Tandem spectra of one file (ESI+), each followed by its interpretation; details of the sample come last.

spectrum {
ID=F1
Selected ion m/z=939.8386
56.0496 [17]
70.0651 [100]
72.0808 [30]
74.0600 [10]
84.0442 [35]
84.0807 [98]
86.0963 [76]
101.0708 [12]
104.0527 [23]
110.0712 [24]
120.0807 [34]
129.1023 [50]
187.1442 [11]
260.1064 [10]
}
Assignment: By mass alone: 129.1023 C6H13N2O+, 120.0807 C8H10N+, 110.0712 C5H8N3+, 101.0708 C4H9N2O+, 86.0963 C5H12N+, 84.0807 C5H10N+, 84.0442 C4H6NO+, 74.0600 C3H8NO+, 72.0808 C4H10N+, 70.0651 C4H8N+, 56.0496 C3H6N+. Possible markers: 120.0807 (phenylalanine immonium), 110.0712 (histidine immonium), 86.0963 (leucine or isoleucine immonium). Retention 280 s.

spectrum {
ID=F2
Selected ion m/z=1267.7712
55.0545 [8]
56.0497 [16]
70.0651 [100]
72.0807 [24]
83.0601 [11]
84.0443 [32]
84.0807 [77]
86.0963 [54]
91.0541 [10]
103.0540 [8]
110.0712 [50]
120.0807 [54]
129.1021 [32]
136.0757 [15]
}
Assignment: By mass alone: 136.0757 C8H10NO+, 129.1021 C6H13N2O+, 120.0807 C8H10N+, 110.0712 C5H8N3+, 103.0540 C8H7+, 91.0541 C7H7+, 86.0963 C5H12N+, 84.0807 C5H10N+, 84.0443 C4H6NO+, 83.0601 C4H7N2+, 72.0807 C4H10N+, 70.0651 C4H8N+, 56.0497 C3H6N+, 55.0545 C4H7+. Possible markers: 120.0807 (phenylalanine immonium), 110.0712 (histidine immonium), 86.0963 (leucine or isoleucine immonium). Retention 293 s.

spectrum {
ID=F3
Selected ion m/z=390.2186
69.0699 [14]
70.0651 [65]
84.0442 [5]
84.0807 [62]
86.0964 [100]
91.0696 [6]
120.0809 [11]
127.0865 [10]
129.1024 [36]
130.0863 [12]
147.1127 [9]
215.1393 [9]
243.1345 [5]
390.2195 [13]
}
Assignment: By mass alone: 147.1127 C6H15N2O2+, 130.0863 C6H12NO2+, 129.1024 C6H13N2O+, 127.0865 C6H11N2O+, 120.0809 C8H10N+, 86.0964 C5H12N+, 84.0807 C5H10N+, 84.0442 C4H6NO+, 70.0651 C4H8N+, 69.0699 C5H9+. Possible markers: 86.0964 (leucine or isoleucine immonium), 84.0807 (lysine or pipecolate immonium), 70.0651 (proline immonium). Retention 179 s.

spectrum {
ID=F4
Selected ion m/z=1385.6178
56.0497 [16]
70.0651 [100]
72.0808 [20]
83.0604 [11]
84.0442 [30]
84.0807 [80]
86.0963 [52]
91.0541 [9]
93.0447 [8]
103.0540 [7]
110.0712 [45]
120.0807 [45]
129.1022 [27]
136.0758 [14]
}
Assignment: By mass alone: 136.0758 C8H10NO+, 129.1022 C6H13N2O+, 120.0807 C8H10N+, 110.0712 C5H8N3+, 103.0540 C8H7+, 93.0447 C5H5N2+, 91.0541 C7H7+, 86.0963 C5H12N+, 84.0807 C5H10N+, 84.0442 C4H6NO+, 83.0604 C4H7N2+, 72.0808 C4H10N+, 70.0651 C4H8N+, 56.0497 C3H6N+. Possible markers: 120.0807 (phenylalanine immonium), 110.0712 (histidine immonium), 86.0963 (leucine or isoleucine immonium). Retention 293 s.

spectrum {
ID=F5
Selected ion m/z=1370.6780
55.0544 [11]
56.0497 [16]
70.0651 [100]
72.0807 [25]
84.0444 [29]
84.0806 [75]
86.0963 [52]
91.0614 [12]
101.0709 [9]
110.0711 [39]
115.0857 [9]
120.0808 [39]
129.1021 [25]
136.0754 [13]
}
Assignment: By mass alone: 136.0754 C8H10NO+, 129.1021 C6H13N2O+, 120.0808 C8H10N+, 110.0711 C5H8N3+, 101.0709 C4H9N2O+, 86.0963 C5H12N+, 84.0806 C5H10N+, 84.0444 C4H6NO+, 72.0807 C4H10N+, 70.0651 C4H8N+, 56.0497 C3H6N+, 55.0544 C4H7+. Possible markers: 120.0808 (phenylalanine immonium), 110.0711 (histidine immonium), 86.0963 (leucine or isoleucine immonium). Retention 293 s.

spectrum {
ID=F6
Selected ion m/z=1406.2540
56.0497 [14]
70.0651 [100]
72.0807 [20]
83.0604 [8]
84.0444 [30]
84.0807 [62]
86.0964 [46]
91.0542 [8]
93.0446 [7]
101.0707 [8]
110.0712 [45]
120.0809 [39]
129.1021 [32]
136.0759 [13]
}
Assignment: By mass alone: 136.0759 C8H10NO+, 129.1021 C6H13N2O+, 120.0809 C8H10N+, 110.0712 C5H8N3+, 101.0707 C4H9N2O+, 93.0446 C5H5N2+, 91.0542 C7H7+, 86.0964 C5H12N+, 84.0807 C5H10N+, 84.0444 C4H6NO+, 83.0604 C4H7N2+, 72.0807 C4H10N+, 70.0651 C4H8N+, 56.0497 C3H6N+. Possible markers: 120.0809 (phenylalanine immonium), 110.0712 (histidine immonium), 86.0964 (leucine or isoleucine immonium). Retention 291 s.

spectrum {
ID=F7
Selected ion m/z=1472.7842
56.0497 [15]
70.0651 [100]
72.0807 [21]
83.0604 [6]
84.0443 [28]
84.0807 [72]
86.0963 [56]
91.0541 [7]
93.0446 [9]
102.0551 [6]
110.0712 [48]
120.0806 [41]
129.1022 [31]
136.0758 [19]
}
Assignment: By mass alone: 136.0758 C8H10NO+, 129.1022 C6H13N2O+, 120.0806 C8H10N+, 110.0712 C5H8N3+, 102.0551 C4H8NO2+, 93.0446 C5H5N2+, 91.0541 C7H7+, 86.0963 C5H12N+, 84.0807 C5H10N+, 84.0443 C4H6NO+, 83.0604 C4H7N2+, 72.0807 C4H10N+, 70.0651 C4H8N+, 56.0497 C3H6N+. Possible markers: 136.0758 (tyrosine immonium), 120.0806 (phenylalanine immonium), 110.0712 (histidine immonium). Retention 291 s.

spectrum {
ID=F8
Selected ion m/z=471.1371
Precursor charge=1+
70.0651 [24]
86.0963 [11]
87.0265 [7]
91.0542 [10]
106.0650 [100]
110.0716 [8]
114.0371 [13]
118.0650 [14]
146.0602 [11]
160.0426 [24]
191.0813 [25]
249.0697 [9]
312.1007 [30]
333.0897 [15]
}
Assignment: Ion C19H27N4O6S2+, likely [M+H]+ of C19H26N4O6S2; structure open. Estimated probability 0.86. Retention 229 s.
Peak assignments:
- 312.1007 = C13H18N3O4S+ (C6H9NO2S lost)
- 249.0697 = C12H13N2O2S+
- 191.0813 = C10H11N2O2+
- 160.0426 = C6H10NO2S+
- 146.0602 = C9H8NO+
- 118.0650 = C8H8N+
- 114.0371 = C5H8NS+
- 110.0716 = C5H8N3+
- 106.0650 = C7H8N+
- 91.0542 = C7H7+
- 87.0265 = C4H7S+
- 86.0963 = C5H12N+
- 70.0651 = C4H8N+
Structure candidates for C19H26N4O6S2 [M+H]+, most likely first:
- CC1(C)SC(C(NC(=O)C(N)c2ccccc2)C(=O)NC(CS)C(=O)O)NC1C(=O)O (in silico), p=0.19
- other, p=0.81

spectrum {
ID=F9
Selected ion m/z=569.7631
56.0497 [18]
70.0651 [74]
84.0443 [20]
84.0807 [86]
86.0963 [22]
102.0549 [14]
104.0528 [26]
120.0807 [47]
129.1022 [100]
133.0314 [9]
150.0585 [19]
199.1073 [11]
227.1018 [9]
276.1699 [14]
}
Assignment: By mass alone: 129.1022 C6H13N2O+, 120.0807 C8H10N+, 102.0549 C4H8NO2+, 86.0963 C5H12N+, 84.0807 C5H10N+, 84.0443 C4H6NO+, 70.0651 C4H8N+, 56.0497 C3H6N+. Possible markers: 120.0807 (phenylalanine immonium), 86.0963 (leucine or isoleucine immonium), 84.0807 (lysine or pipecolate immonium). Retention 240 s.

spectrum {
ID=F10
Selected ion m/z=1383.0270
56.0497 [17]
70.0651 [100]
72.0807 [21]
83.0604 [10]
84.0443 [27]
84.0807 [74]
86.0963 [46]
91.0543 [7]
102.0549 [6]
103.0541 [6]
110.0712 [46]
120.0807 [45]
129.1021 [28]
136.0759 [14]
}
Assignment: By mass alone: 136.0759 C8H10NO+, 129.1021 C6H13N2O+, 120.0807 C8H10N+, 110.0712 C5H8N3+, 103.0541 C8H7+, 102.0549 C4H8NO2+, 91.0543 C7H7+, 86.0963 C5H12N+, 84.0807 C5H10N+, 84.0443 C4H6NO+, 83.0604 C4H7N2+, 72.0807 C4H10N+, 70.0651 C4H8N+, 56.0497 C3H6N+. Possible markers: 120.0807 (phenylalanine immonium), 110.0712 (histidine immonium), 86.0963 (leucine or isoleucine immonium). Retention 291 s.

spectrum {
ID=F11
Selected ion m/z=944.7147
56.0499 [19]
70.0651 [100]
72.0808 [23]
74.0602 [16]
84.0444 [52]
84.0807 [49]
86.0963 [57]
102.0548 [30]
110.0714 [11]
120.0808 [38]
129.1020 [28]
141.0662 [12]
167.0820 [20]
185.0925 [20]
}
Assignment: By mass alone: 167.0820 C8H11N2O2+, 141.0662 C6H9N2O2+, 129.1020 C6H13N2O+, 120.0808 C8H10N+, 110.0714 C5H8N3+, 102.0548 C4H8NO2+, 86.0963 C5H12N+, 84.0807 C5H10N+, 84.0444 C4H6NO+, 74.0602 C3H8NO+, 72.0808 C4H10N+, 70.0651 C4H8N+, 56.0499 C3H6N+. Possible markers: 120.0808 (phenylalanine immonium), 86.0963 (leucine or isoleucine immonium), 84.0807 (lysine or pipecolate immonium). Retention 255 s.

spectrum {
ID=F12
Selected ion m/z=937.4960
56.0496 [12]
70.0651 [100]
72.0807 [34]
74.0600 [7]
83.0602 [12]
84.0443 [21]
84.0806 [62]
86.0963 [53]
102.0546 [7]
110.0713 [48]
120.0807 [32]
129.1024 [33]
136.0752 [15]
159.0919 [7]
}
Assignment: By mass alone: 159.0919 C10H11N2+, 136.0752 C8H10NO+, 129.1024 C6H13N2O+, 120.0807 C8H10N+, 110.0713 C5H8N3+, 102.0546 C4H8NO2+, 86.0963 C5H12N+, 84.0806 C5H10N+, 84.0443 C4H6NO+, 83.0602 C4H7N2+, 74.0600 C3H8NO+, 72.0807 C4H10N+, 70.0651 C4H8N+, 56.0496 C3H6N+. Possible markers: 136.0752 (tyrosine immonium), 120.0807 (phenylalanine immonium), 110.0713 (histidine immonium). Retention 289 s.

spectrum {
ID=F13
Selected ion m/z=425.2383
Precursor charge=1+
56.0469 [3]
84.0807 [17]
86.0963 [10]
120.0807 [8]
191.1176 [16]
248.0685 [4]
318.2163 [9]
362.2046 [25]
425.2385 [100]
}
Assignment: Composition C20H33N4O6+; not identified further. Class: Carboxylic acids and derivatives. Estimated probability 0.92. Retention 101 s.
Peak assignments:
- 425.2385 = C20H33N4O6+ precursor
- 318.2163 = C18H28N3O2+ (C2H5NO4 lost)
- 248.0685 = C13H12O5+•
- 191.1176 = C11H15N2O+
- 120.0807 = C8H10N+
- 86.0963 = C5H12N+
- 84.0807 = C5H10N+

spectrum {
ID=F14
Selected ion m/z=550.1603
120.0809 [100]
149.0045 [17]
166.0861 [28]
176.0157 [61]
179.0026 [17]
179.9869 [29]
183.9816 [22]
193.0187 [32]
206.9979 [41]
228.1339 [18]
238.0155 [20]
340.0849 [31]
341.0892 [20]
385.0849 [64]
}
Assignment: By mass alone: 120.0809 C8H10N+. Possible markers: 120.0809 (phenylalanine immonium). Retention 98 s.

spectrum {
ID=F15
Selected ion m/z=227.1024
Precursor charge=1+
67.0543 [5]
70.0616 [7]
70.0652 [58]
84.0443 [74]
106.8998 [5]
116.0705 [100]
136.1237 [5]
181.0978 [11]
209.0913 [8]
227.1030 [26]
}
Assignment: Tentatively PyroGlu-Pro, O=C1CCC(C(=O)N2CCCC2C(=O)O)N1 or a related isomer (C10H14N2O4, [M+H]+). Class: Carboxylic acids and derivatives. Estimated probability 0.56. Retention 130 s.
Peak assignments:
- 227.1030 = C10H15N2O4+ precursor
- 209.0913 = C10H13N2O3+ (H2O lost)
- 181.0978 = C9H13N2O2+ (CH2O2 lost)
- 116.0705 = C5H10NO2+ (C5H5NO2 lost)
- 84.0443 = C4H6NO+ (C6H9NO3 lost)
- 70.0652 = C4H8N+ (C6H7NO4 lost)
- 67.0543 = C5H7+ (C5H8N2O4 lost)
Structure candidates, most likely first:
- PyroGlu-Pro, O=C1CCC(C(=O)N2CCCC2C(=O)O)N1 as [M+H]+, p=0.56
- Glu-Pro, NC(CCC(=O)O)C(=O)N1CCCC1C(=O)O as [M+H-H2O]+, p=0.06
- other, p=0.38

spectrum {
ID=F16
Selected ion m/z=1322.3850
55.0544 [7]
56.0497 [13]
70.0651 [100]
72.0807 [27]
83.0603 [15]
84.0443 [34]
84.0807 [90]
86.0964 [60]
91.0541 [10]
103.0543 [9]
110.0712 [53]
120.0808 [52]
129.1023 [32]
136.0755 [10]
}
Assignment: By mass alone: 136.0755 C8H10NO+, 129.1023 C6H13N2O+, 120.0808 C8H10N+, 110.0712 C5H8N3+, 103.0543 C8H7+, 91.0541 C7H7+, 86.0964 C5H12N+, 84.0807 C5H10N+, 84.0443 C4H6NO+, 83.0603 C4H7N2+, 72.0807 C4H10N+, 70.0651 C4H8N+, 56.0497 C3H6N+, 55.0544 C4H7+. Possible markers: 120.0808 (phenylalanine immonium), 110.0712 (histidine immonium), 86.0964 (leucine or isoleucine immonium). Retention 293 s.

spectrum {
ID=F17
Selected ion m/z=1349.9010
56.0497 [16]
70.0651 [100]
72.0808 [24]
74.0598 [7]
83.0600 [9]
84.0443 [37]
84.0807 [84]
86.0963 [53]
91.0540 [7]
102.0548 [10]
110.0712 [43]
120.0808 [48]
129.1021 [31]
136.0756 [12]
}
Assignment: Tentative composition C66H119N14O15+. The selected precursor is its M+2 isotope peak. Estimated probability 0.52. Retention 294 s.

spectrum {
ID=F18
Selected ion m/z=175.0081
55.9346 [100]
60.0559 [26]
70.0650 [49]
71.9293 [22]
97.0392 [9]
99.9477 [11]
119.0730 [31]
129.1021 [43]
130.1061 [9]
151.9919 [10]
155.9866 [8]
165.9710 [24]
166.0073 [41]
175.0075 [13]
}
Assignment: Reads as iron adduct ion (FeC8H9N+). Estimated probability 0.96. Retention 83 s.

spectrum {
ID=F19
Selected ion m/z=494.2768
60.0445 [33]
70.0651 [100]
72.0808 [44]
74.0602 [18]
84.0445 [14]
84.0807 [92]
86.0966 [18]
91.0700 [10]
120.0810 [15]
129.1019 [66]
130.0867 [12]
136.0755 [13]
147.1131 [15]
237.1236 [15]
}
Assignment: By mass alone: 147.1131 C6H15N2O2+, 136.0755 C8H10NO+, 130.0867 C6H12NO2+, 129.1019 C6H13N2O+, 120.0810 C8H10N+, 86.0966 C5H12N+, 84.0807 C5H10N+, 84.0445 C4H6NO+, 74.0602 C3H8NO+, 72.0808 C4H10N+, 70.0651 C4H8N+, 60.0445 C2H6NO+. Possible markers: 120.0810 (phenylalanine immonium), 86.0966 (leucine or isoleucine immonium), 84.0807 (lysine or pipecolate immonium). Retention 195 s.

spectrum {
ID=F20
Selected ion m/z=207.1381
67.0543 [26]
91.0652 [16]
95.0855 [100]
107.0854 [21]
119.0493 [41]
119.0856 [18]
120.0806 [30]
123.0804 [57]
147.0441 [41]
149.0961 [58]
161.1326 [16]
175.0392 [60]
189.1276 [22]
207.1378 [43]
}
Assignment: Precursor loses H2O to 189.1276, CH2O2 to 161.1326. By mass alone: 161.1326 C12H17+, 149.0961 C10H13O+, 123.0804 C8H11O+, 119.0856 C9H11+, 107.0854 C8H11+, 95.0855 C7H11+, 67.0543 C5H7+. Retention 235 s.

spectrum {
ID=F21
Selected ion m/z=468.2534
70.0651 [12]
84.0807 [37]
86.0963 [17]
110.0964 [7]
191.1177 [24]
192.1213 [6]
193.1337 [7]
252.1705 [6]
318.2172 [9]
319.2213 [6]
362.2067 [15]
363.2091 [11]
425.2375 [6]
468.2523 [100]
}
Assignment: By mass alone: 110.0964 C7H12N+, 86.0963 C5H12N+, 84.0807 C5H10N+, 70.0651 C4H8N+. Possible markers: 86.0963 (leucine or isoleucine immonium), 84.0807 (lysine or pipecolate immonium), 70.0651 (proline immonium). Retention 203 s.

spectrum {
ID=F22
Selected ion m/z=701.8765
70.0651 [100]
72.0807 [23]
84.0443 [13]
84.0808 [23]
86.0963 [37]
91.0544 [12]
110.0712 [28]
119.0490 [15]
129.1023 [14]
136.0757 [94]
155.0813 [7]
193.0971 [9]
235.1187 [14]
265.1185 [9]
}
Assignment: By mass alone: 155.0813 C7H11N2O2+, 136.0757 C8H10NO+, 129.1023 C6H13N2O+, 110.0712 C5H8N3+, 91.0544 C7H7+, 86.0963 C5H12N+, 84.0808 C5H10N+, 84.0443 C4H6NO+, 72.0807 C4H10N+, 70.0651 C4H8N+. Possible markers: 136.0757 (tyrosine immonium), 110.0712 (histidine immonium), 86.0963 (leucine or isoleucine immonium). Retention 245 s.

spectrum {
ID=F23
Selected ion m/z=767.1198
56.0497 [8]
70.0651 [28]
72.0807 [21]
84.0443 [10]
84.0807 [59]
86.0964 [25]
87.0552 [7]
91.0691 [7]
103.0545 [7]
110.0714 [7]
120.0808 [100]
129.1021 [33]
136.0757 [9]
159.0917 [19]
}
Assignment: By mass alone: 159.0917 C10H11N2+, 136.0757 C8H10NO+, 129.1021 C6H13N2O+, 120.0808 C8H10N+, 110.0714 C5H8N3+, 103.0545 C8H7+, 87.0552 C3H7N2O+, 86.0964 C5H12N+, 84.0807 C5H10N+, 84.0443 C4H6NO+, 72.0807 C4H10N+, 70.0651 C4H8N+, 56.0497 C3H6N+. Possible markers: 159.0917 (tryptophan immonium), 120.0808 (phenylalanine immonium), 86.0964 (leucine or isoleucine immonium). Retention 272 s.

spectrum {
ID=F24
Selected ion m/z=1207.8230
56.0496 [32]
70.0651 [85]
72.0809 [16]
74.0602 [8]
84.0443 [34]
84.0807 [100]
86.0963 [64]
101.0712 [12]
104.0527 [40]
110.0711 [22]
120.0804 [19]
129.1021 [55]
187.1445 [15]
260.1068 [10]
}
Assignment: By mass alone: 129.1021 C6H13N2O+, 120.0804 C8H10N+, 110.0711 C5H8N3+, 101.0712 C4H9N2O+, 86.0963 C5H12N+, 84.0807 C5H10N+, 84.0443 C4H6NO+, 74.0602 C3H8NO+, 72.0809 C4H10N+, 70.0651 C4H8N+, 56.0496 C3H6N+. Possible markers: 120.0804 (phenylalanine immonium), 110.0711 (histidine immonium), 86.0963 (leucine or isoleucine immonium). Retention 266 s.

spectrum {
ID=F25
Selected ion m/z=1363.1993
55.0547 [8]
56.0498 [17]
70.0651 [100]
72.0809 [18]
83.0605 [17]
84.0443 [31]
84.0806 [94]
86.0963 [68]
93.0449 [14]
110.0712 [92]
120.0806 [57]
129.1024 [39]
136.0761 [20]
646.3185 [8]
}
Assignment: By mass alone: 136.0761 C8H10NO+, 129.1024 C6H13N2O+, 120.0806 C8H10N+, 110.0712 C5H8N3+, 93.0449 C5H5N2+, 86.0963 C5H12N+, 84.0806 C5H10N+, 84.0443 C4H6NO+, 83.0605 C4H7N2+, 72.0809 C4H10N+, 70.0651 C4H8N+, 56.0498 C3H6N+, 55.0547 C4H7+. Possible markers: 136.0761 (tyrosine immonium), 120.0806 (phenylalanine immonium), 110.0712 (histidine immonium). Retention 282 s.

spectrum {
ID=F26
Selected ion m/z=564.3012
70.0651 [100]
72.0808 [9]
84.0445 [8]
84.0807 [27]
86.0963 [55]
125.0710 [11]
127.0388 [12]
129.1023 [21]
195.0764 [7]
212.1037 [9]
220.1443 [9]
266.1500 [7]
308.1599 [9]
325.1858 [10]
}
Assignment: By mass alone: 129.1023 C6H13N2O+, 127.0388 C6H7O3+, 125.0710 C6H9N2O+, 86.0963 C5H12N+, 84.0807 C5H10N+, 84.0445 C4H6NO+, 72.0808 C4H10N+, 70.0651 C4H8N+. Possible markers: 86.0963 (leucine or isoleucine immonium), 84.0807 (lysine or pipecolate immonium), 70.0651 (proline immonium). Retention 217 s.

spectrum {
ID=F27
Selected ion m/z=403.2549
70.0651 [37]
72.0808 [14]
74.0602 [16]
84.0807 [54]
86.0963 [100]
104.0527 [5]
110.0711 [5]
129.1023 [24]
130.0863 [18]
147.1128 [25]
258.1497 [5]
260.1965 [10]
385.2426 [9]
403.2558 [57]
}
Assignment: Ion C18H35N4O6+, likely [M+H]+ of C18H34N4O6; structure open. Class: Polypeptides. Estimated probability 0.88. Retention 188 s.
Peak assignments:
- 403.2558 = C18H35N4O6+ precursor
- 260.1965 = C12H26N3O3+ (C6H9NO3 lost)
- 147.1128 = C6H15N2O2+
- 130.0863 = C6H12NO2+
- 129.1023 = C6H13N2O+
- 110.0711 = C5H8N3+
- 86.0963 = C5H12N+
- 84.0807 = C5H10N+
- 74.0602 = C3H8NO+
- 72.0808 = C4H10N+
- 70.0651 = C4H8N+

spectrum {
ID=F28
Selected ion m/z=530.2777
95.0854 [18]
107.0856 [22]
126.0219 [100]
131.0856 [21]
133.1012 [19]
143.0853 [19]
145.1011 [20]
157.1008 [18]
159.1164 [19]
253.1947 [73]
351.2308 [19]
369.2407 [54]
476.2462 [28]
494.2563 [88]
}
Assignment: Ion C26H44NO8S+, likely [M+H]+ of C26H43NO8S; structure open. Class: Steroids and steroid derivatives. Estimated probability 0.89. Retention 286 s.
Peak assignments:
- 494.2563 = C26H40NO6S+ (2 H2O lost)
- 476.2462 = C26H38NO5S+ (3 H2O lost)
- 369.2407 = C24H33O3+ (C2H11NO5S lost)
- 351.2308 = C24H31O2+ (C2H13NO6S lost)
- 253.1947 = C19H25+
- 159.1164 = C12H15+
- 157.1008 = C12H13+
- 145.1011 = C11H13+
- 143.0853 = C11H11+
- 133.1012 = C10H13+
- 131.0856 = C10H11+
- 126.0219 = C2H8NO3S+
- 107.0856 = C8H11+
- 95.0854 = C7H11+
Structure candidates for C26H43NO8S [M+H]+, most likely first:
- CC(C=CC(=O)NCCS(=O)(=O)O)C1CCC2C3C(O)C(O)C4CC(O)CCC4(C)C3CC(O)C12C, p=0.10
- other, p=0.90

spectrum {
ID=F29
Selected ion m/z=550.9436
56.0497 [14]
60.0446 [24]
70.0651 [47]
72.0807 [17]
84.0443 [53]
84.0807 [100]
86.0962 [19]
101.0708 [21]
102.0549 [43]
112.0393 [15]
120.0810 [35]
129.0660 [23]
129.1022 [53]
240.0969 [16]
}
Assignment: By mass alone: 129.1022 C6H13N2O+, 129.0660 C5H9N2O2+, 120.0810 C8H10N+, 112.0393 C5H6NO2+, 102.0549 C4H8NO2+, 101.0708 C4H9N2O+, 86.0962 C5H12N+, 84.0807 C5H10N+, 84.0443 C4H6NO+, 72.0807 C4H10N+, 70.0651 C4H8N+, 60.0446 C2H6NO+, 56.0497 C3H6N+. Possible markers: 120.0810 (phenylalanine immonium), 86.0962 (leucine or isoleucine immonium), 84.0807 (lysine or pipecolate immonium). Retention 220 s.

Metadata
Organism or sample type: Mus musculus
Instrument: Q Exactive
Extract: 70% methanol
Material: ileum
Study: BAAT knockout mouse metabolome
Tags: Mouse, bile acid, BAAT
